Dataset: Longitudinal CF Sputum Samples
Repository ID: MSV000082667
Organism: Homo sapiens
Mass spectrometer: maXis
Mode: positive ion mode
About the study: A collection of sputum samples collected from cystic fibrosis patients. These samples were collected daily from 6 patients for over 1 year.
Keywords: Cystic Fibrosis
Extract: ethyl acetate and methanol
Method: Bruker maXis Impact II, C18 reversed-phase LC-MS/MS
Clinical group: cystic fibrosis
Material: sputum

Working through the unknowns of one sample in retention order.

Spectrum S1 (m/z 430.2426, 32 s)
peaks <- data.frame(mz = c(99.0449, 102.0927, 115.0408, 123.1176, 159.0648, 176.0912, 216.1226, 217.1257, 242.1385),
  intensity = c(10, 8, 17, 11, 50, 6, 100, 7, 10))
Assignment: Tentatively COC(=O)CCC(=O)OCCN1C(C)(C)CC(OC(=O)CCC(=O)OC)CC1(C)C or a related isomer (C21H35NO8, [M+H]+). Likely class: Carboxylic acids and derivatives. (p = 0.53).
Peak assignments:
242.1385 = C12H20NO4+ (C9H16O4 lost)
216.1226 = C10H18NO4+
176.0912 = C7H14NO4+
159.0648 = C7H11O4+
123.1176 = C9H15+
99.0449 = C5H7O2+
Chance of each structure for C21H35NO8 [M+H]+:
COC(=O)CCC(=O)OCCN1C(C)(C)CC(OC(=O)CCC(=O)OC)CC1(C)C 0.46
none of these 0.54

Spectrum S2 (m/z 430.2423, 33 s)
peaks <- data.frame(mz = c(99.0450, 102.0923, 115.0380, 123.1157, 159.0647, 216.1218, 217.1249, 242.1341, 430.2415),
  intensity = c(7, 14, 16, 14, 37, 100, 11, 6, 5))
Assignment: Tentatively COC(=O)CCC(=O)OCCN1C(C)(C)CC(OC(=O)CCC(=O)OC)CC1(C)C or a related isomer (C21H35NO8, [M+H]+). Likely class: Carboxylic acids and derivatives. (p = 0.53).
Peak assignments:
430.2415 = C21H36NO8+ precursor
216.1218 = C10H18NO4+
159.0647 = C7H11O4+
123.1157 = C9H15+
115.0380 = C5H7O3+
102.0923 = C5H12NO+
99.0450 = C5H7O2+
Chance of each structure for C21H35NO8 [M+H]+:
COC(=O)CCC(=O)OCCN1C(C)(C)CC(OC(=O)CCC(=O)OC)CC1(C)C 0.46
none of these 0.54

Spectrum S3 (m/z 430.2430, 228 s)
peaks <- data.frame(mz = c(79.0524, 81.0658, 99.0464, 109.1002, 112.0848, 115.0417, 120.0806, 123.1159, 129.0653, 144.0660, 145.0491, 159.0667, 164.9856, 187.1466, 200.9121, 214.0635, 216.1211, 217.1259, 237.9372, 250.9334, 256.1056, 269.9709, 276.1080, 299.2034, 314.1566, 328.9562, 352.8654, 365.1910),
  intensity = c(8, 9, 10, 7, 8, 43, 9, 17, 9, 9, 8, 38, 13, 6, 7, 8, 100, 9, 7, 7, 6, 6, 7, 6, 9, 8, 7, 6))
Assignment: Ion formula probably C21H36NO8+. (p = 0.60).
Peak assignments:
314.1566 = C15H24NO6+ (C6H12O2 lost)
276.1080 = C11H18NO7+ (C10H18O lost)
216.1211 = C10H18NO4+
187.1466 = C14H19+
145.0491 = C6H9O4+
144.0660 = C6H10NO3+
123.1159 = C9H15+
120.0806 = C8H10N+
109.1002 = C8H13+

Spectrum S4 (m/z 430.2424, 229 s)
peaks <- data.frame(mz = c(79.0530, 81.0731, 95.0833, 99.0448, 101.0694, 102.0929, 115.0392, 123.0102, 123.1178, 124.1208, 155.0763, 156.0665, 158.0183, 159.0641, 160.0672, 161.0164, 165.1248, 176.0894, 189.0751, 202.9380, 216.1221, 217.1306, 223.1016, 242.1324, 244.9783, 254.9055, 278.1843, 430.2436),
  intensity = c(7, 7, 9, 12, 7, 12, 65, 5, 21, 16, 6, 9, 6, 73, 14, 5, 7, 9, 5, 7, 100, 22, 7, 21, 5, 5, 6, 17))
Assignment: Tentatively COC(=O)CCC(=O)OCCN1C(C)(C)CC(OC(=O)CCC(=O)OC)CC1(C)C or a related isomer (C21H35NO8, [M+H]+). (p = 0.52).
Peak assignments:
430.2436 = C21H36NO8+ precursor
216.1221 = C10H18NO4+
189.0751 = C8H13O5+
159.0641 = C7H11O4+
156.0665 = C7H10NO3+
123.1178 = C9H15+
115.0392 = C5H7O3+
99.0448 = C5H7O2+
79.0530 = C6H7+
Chance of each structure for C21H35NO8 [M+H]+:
COC(=O)CCC(=O)OCCN1C(C)(C)CC(OC(=O)CCC(=O)OC)CC1(C)C 0.48
none of these 0.52

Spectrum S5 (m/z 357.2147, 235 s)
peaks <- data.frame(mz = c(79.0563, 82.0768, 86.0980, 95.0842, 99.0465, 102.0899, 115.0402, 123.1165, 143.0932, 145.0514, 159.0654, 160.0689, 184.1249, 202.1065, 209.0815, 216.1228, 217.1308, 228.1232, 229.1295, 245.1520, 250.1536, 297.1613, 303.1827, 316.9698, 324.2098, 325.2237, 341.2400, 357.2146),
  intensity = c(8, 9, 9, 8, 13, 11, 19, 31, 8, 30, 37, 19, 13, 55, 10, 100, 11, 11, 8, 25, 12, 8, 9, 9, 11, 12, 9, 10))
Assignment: Reads as magnesium adduct ion (MgC17H34N2O2Cl+). (p = 0.51)

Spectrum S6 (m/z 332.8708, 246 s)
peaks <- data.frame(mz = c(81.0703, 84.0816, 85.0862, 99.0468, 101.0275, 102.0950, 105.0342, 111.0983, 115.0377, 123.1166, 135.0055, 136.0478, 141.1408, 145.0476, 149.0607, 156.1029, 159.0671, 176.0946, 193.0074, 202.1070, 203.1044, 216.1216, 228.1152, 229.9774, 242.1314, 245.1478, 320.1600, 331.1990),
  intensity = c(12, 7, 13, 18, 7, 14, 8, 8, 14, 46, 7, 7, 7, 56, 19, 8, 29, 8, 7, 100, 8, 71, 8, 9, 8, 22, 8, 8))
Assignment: Low-mass fragments fit 123.1166 C9H15+, 84.0816 C5H10N+, 81.0703 C6H9+.

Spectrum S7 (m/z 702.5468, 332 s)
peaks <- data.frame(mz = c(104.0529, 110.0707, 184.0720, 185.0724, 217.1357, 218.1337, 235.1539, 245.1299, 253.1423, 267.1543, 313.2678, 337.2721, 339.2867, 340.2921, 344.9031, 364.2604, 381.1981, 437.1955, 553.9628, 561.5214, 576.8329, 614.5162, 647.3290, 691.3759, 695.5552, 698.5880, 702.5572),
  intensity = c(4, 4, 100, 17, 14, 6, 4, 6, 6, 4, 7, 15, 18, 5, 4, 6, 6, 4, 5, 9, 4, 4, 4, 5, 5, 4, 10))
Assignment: Ion formula probably C39H77NO7P+. Likely class: Glycerophospholipids. This scan alone may not settle the call. (p = 0.74).
Peak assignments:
614.5162 = C39H68NO4+ (H9O3P lost)
561.5214 = C37H69O3+ (C2H8NO4P lost)
339.2867 = C21H39O3+
337.2721 = C21H37O3+
253.1423 = C14H21O4+

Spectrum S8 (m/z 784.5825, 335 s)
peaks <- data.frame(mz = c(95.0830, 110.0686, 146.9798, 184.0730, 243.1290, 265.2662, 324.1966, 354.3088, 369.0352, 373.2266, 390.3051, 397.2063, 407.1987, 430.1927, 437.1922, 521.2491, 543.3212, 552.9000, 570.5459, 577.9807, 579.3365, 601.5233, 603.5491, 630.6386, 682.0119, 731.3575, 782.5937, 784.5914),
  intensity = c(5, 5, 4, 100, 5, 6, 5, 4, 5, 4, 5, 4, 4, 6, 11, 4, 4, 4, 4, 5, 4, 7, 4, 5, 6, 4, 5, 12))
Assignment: Probably PC 36:3, C44H82NO8P, as [M+H]+. (p = 0.75).
Peak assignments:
784.5914 = C44H83NO8P+ precursor
570.5459 = C35H72NO4+
324.1966 = C21H26NO2+

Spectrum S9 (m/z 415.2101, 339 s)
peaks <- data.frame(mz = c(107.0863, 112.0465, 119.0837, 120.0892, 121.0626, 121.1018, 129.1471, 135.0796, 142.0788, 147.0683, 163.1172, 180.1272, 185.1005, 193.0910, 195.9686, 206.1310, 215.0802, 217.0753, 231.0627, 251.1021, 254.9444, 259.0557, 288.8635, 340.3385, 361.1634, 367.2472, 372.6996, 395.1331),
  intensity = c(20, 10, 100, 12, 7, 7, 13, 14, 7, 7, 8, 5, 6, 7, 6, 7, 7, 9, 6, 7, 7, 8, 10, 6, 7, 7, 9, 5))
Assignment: Ion C24H31O6+, likely [M+H]+ of C24H30O6; structure open. (p = 0.82).
Peak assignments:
361.1634 = C20H25O6+ (C4H6 lost)
231.0627 = C13H11O4+ (C11H20O2 lost)
135.0796 = C9H11O+
121.1018 = C9H13+
119.0837 = C9H11+
107.0863 = C8H11+
Chance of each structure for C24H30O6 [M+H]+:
Dimethyldibenzylidene sorbitol, Cc1ccc(C2OC3COC(c4ccc(C)c(C)c4)OC3C(C(O)CO)O2)cc1C 0.14
CCc1ccc(C2OC3COC(c4ccc(CC)cc4)OC3C(C(O)CO)O2)cc1 0.04
none of these 0.82

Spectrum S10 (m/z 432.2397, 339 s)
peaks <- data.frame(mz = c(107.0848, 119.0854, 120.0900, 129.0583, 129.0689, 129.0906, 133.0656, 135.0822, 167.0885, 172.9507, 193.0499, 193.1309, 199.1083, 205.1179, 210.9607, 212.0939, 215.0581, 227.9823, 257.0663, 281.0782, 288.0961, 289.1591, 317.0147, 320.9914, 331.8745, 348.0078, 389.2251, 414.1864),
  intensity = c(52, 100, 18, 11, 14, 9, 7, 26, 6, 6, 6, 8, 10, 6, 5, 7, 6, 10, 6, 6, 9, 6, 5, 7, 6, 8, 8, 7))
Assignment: Ion formula probably C24H34NO6+. This ion alone may not settle the call. (p = 0.57).
Peak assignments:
289.1591 = C21H21O+ (C3H13NO5 lost)
193.0499 = C10H9O4+
133.0656 = C9H9O+
129.0906 = C7H13O2+
129.0689 = C10H9+
119.0854 = C9H11+
107.0848 = C8H11+

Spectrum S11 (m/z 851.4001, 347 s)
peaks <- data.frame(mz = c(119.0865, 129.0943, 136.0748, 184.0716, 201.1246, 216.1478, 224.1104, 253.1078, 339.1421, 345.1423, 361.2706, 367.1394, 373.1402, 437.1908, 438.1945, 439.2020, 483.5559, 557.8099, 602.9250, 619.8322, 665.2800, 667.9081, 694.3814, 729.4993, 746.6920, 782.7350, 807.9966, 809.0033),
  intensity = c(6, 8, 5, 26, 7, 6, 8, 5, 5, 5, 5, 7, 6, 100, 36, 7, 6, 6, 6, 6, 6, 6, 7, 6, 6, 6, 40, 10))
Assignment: Ion formula probably C48H60NaO12+. This scan alone may not settle the call. (p = 0.75).
Peak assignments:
367.1394 = C18H23O8+
345.1423 = C21H22NaO3+
253.1078 = C13H17O5+
201.1246 = C12H18NaO+
119.0865 = C9H11+

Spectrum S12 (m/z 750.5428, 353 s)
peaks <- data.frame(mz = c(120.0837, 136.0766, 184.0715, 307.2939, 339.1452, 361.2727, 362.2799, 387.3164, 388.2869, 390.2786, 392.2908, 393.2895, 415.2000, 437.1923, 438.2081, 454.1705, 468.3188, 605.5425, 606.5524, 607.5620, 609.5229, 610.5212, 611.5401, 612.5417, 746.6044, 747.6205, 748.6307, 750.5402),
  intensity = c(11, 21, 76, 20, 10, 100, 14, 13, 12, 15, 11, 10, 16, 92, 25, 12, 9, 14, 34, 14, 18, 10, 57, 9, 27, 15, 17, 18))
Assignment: Ion formula probably C43H77NO7P+. Likely class: Glycerophospholipids. (p = 0.75).
Peak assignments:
750.5402 = C43H77NO7P+ precursor
611.5401 = C41H71O3+ (C2H6NO4P lost)
610.5212 = C40H68NO3+ (C3H9O4P lost)
609.5229 = C41H69O3+ (C2H8NO4P lost)
607.5620 = C39H75O4+ (C4H2NO3P lost)
361.2727 = C23H37O3+
136.0766 = C8H10NO+

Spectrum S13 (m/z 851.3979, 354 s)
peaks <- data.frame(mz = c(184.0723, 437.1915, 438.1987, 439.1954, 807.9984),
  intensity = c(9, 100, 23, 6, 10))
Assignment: Ion formula probably C48H60NaO12+. (p = 0.79)

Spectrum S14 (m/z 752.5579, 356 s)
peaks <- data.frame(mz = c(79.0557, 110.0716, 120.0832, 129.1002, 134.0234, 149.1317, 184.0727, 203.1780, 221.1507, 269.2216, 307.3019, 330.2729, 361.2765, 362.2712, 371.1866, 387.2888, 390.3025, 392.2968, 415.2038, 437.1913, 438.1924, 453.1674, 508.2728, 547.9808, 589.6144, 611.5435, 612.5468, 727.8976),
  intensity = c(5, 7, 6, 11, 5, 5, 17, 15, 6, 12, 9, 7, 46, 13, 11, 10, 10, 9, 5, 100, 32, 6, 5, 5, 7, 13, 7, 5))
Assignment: Ion formula probably C43H79NO7P+. Much of the strong signal is not assigned to this ion.

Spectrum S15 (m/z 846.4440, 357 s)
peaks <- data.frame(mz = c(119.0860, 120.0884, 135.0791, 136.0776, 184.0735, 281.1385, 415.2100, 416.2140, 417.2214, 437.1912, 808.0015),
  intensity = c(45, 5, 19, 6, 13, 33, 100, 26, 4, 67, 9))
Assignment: Ion C48H64NO12+, likely [2M+NH4]+ of C24H30O6; structure open. This ion alone may not settle the call. (p = 0.71).
Peak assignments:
417.2214 = C31H29O+
415.2100 = C24H31O6+
281.1385 = C15H21O5+
135.0791 = C9H11O+
119.0860 = C9H11+

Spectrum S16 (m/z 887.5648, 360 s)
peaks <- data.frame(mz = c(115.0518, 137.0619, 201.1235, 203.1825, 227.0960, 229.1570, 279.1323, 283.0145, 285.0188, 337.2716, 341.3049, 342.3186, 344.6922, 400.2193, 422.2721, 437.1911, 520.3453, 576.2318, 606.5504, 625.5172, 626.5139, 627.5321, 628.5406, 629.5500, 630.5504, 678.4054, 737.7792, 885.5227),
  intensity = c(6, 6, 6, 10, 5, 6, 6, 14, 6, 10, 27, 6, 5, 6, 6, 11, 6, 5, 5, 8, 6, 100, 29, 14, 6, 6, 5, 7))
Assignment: Probably PI 38:4, C47H83O13P, as [M+H]+. (p = 0.77).
Peak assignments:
629.5500 = C41H73O4+
627.5321 = C41H71O4+
341.3049 = C21H41O3+
337.2716 = C21H37O3+
283.0145 = C15H8O4P+
279.1323 = C12H24O5P+
229.1570 = C16H21O+

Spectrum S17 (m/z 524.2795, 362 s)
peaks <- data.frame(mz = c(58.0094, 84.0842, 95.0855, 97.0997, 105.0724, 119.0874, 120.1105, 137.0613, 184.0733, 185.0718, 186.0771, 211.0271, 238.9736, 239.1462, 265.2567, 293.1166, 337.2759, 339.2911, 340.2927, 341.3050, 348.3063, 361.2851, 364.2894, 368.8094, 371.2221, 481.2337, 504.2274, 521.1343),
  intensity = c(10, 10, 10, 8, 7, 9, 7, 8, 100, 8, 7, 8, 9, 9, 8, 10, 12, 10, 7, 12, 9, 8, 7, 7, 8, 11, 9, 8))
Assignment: Low-mass fragments fit 97.0997 C7H13+, 95.0855 C7H11+.

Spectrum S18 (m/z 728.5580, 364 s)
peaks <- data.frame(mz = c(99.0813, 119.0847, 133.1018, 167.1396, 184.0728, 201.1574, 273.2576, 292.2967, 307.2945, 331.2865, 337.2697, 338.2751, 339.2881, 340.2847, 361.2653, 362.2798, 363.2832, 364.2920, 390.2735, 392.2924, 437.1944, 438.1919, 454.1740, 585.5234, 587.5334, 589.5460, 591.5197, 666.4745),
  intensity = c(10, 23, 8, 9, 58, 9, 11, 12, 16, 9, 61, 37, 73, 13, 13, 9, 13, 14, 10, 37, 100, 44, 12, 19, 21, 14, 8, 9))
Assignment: Ion formula probably C41H79NO7P+. Likely class: Glycerophospholipids. (p = 0.81).
Peak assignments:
585.5234 = C39H69O3+ (C2H10NO4P lost)
390.2735 = C20H41NO4P+
362.2798 = C19H41NO3P+
340.2847 = C20H38NO3+
339.2881 = C21H39O3+
337.2697 = C21H37O3+
292.2967 = C20H38N+
273.2576 = C20H33+
133.1018 = C10H13+
119.0847 = C9H11+
99.0813 = C6H11O+

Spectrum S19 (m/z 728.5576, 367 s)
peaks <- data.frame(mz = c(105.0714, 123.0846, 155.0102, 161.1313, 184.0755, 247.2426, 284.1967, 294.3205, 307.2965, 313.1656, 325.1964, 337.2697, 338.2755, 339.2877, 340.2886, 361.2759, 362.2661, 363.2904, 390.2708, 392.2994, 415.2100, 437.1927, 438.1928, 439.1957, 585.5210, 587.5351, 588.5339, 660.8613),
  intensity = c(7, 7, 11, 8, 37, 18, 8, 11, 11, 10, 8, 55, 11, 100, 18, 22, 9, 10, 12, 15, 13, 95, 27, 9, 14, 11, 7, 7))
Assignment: Ion formula probably C41H79NO7P+. Likely class: Glycerophospholipids. (p = 0.75).
Peak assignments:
588.5339 = C38H70NO3+ (C3H9O4P lost)
587.5351 = C39H71O3+ (C2H8NO4P lost)
585.5210 = C39H69O3+ (C2H10NO4P lost)
363.2904 = C23H39O3+
362.2661 = C22H36NO3+
339.2877 = C21H39O3+
337.2697 = C21H37O3+
325.1964 = C25H25+
307.2965 = C21H39O+
284.1967 = C12H31NO4P+
247.2426 = C18H31+
161.1313 = C12H17+
155.0102 = C3H8O5P+
